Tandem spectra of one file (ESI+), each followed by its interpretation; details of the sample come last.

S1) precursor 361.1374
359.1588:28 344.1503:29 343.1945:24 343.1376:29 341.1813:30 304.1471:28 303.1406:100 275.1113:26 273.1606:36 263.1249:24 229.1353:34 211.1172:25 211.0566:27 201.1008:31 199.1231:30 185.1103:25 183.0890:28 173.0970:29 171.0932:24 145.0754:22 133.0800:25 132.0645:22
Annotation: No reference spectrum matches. No formula scored well. Retention 3.1 min.

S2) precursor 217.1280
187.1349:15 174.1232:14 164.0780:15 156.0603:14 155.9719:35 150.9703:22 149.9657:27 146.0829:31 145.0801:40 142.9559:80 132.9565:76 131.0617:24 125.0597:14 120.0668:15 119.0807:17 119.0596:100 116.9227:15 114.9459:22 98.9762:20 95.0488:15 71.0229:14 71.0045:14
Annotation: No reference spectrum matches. No formula scored well. Mass differences fit HNCO to 174.1232. By mass alone: 71.0229 C2H3N2O+. Retention 3.3 min.

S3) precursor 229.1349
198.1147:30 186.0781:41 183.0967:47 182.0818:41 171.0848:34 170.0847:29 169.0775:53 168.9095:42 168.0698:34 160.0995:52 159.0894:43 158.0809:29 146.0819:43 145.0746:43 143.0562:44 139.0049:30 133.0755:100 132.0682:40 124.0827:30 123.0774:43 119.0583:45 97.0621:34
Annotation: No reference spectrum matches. Candidate ion formulas, none certain: C14H17N2O+, score 0.18. Retention 3.5 min.

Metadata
Mass spectrometer: impact
Run details: material: sea spray aerosol; extract: aerosol headspace collection; method: injection 10 uL
Study: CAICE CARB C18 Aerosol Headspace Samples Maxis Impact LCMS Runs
Tags: CAICE
MassIVE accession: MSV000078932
